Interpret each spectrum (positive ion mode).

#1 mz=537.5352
281.295 (42, C18H37N2+), 282.279 (100, C18H36NO+), 299.062 (2), 299.306 (49, C18H39N2O+), 300.062 (3), 307.263 (4), 308.266 (10), 325.274 (4), 326.277 (8), 537.536 (13, C34H69N2O2+ precursor)
Call: Likely N-[2-(hexadecanoylamino)ethyl]hexadecanamide, CCCCCCCCCCCCCCCC(=O)NCCNC(=O)CCCCCCCCCCCCCCC or a close isomer (C34H68N2O2, [M+H]+). Likely class: Fatty Acyls. Eluted at 473 s.
Candidates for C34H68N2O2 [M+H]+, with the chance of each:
N-[2-(hexadecanoylamino)ethyl]hexadecanamide, CCCCCCCCCCCCCCCC(=O)NCCNC(=O)CCCCCCCCCCCCCCC, p=0.72
2-hexyl-N-[2-(2-hexyldecanoylamino)ethyl]decanamide, CCCCCCCCC(CCCCCC)C(=O)NCCNC(=O)C(CCCCCC)CCCCCCCC, p=0.04
none of these, p=0.24

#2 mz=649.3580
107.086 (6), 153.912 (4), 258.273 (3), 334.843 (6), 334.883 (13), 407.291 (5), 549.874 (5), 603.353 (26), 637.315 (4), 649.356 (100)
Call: Best ion formula, uncertain: C33H54NaO11+. This ion alone may not settle the call. Eluted at 411 s.

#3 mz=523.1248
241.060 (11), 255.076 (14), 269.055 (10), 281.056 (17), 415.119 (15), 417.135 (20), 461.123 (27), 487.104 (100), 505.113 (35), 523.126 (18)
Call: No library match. No formula scored well. Precursor loses H2O to 505.113, 2 H2O to 487.104. Eluted at 429 s.

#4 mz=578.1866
105.034 (42, C7H5O+), 203.179 (19, C15H23+), 240.065 (100, C14H10NO3+), 272.091 (54, C15H14NO4+), 304.081 (17, C15H14NO6+), 505.122 (39, C23H23NO12+•), 506.227 (18), 507.103 (15), 547.248 (85), 547.750 (12)
Call: Ion C27H32NO13+, likely [M+H]+ of C27H31NO13; structure open. Eluted at 360 s.

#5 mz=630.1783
324.084 (35, C16H15NNaO5+), 329.083 (3), 342.028 (5, C7H13NNaO13+), 486.136 (6, C22H25NNaO10+), 528.149 (2), 568.178 (30, C27H31NNaO11+ loss of CH2O3), 570.089 (1), 570.163 (6), 612.168 (2, C28H31NNaO13+ loss of H2O), 630.180 (100, C28H33NNaO14+ precursor)
Call: Best ion formula, uncertain: C28H33NNaO14+. This ion alone may not settle the call. Eluted at 360 s.

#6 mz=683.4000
125.060 (45, C7H9O2+), 127.039 (92), 143.070 (45, C7H11O3+), 187.112 (58, C13H15O+), 205.122 (79, C13H17O2+), 215.106 (85, C14H15O2+), 233.117 (67, C14H17O3+), 455.315 (80, C29H43O4+), 485.326 (100, C30H45O5+), 503.337 (53, C30H47O6+)
Call: Likely CC1(C)CCC2(C(=O)OC3OC(CO)C(O)C(O)C3O)CCC3(C)C(=CCC4C5(C)CC(O)C(O)C(CO)(CO)C5CCC43C)C2C1O or a close isomer (C36H58O12, [M+H]+). Eluted at 357 s.
Candidates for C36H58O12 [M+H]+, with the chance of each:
3-O-beta-D-Glucopyranosylplatycodigenin, CC1(C)CCC2(C(=O)O)C(O)CC3(C)C(=CCC4C5(C)CC(O)C(OC6OC(CO)C(O)C(O)C6O)C(CO)(CO)C5CCC43C)C2C1, p=0.16
CC1(C)CCC2(C(=O)OC3OC(CO)C(O)C(O)C3O)CCC3(C)C(=CCC4C5(C)CC(O)C(O)C(CO)(CO)C5CCC43C)C2C1O, p=0.04
none of these, p=0.80

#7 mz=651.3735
141.018 (7, C6H5O4+), 203.143 (19, C14H19O+), 205.159 (6, C14H21O+), 231.174 (5, C16H23O+), 403.299 (7), 409.310 (100, C28H41O2+), 421.310 (32, C29H41O2+), 439.320 (99, C29H43O3+), 450.337 (5), 457.331 (34, C29H45O4+)
Call: Ion C35H55O11+, likely [M+H]+ of C35H54O11; structure open. Eluted at 433 s.

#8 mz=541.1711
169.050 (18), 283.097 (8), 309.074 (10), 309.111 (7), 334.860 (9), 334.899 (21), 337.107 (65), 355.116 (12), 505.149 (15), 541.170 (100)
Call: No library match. No formula scored well. Precursor loses 2 H2O to 505.149. Small ions: 169.050 C8H9O4+. Eluted at 375 s.

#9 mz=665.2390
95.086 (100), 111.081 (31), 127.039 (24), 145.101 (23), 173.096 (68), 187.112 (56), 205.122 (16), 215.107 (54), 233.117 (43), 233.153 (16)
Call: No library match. Ranked ion formulas (unconfirmed): C39H37O10+, score 0.23. Small ions: 145.101 C11H13+, 111.081 C7H11O+, 95.086 C7H11+. Eluted at 379 s.

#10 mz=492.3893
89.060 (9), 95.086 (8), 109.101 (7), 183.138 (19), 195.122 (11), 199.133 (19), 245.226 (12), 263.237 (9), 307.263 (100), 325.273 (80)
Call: Ion C26H54NO7+, likely [M+NH4]+ of C26H50O7; structure open. Much of the strong signal is not assigned to this ion. Eluted at 475 s.

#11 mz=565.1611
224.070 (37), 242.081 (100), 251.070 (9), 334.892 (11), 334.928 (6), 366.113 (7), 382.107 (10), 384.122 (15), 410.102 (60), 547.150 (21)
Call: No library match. Ranked ion formulas (unconfirmed): C32H25N2O8+, score 0.67. If right, neutral C32H24N2O8, [M+H]+. Under C32H25N2O8+: fragments: 547.150 C32H23N2O7+, 410.102 C25H16NO5+, 384.122 C24H18NO4+, 382.107 C24H16NO4+, 366.113 C24H16NO3+, 251.070 C16H11O3+, 242.081 C14H12NO3+, 224.070 C14H10NO2+. Precursor loses H2O to 547.150. Eluted at 373 s.

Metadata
Species: Saponaria officinalis
Mass spectrometer: Orbitrap Fusion
Setting: botanical garden, adult live plants
Material: stem
Data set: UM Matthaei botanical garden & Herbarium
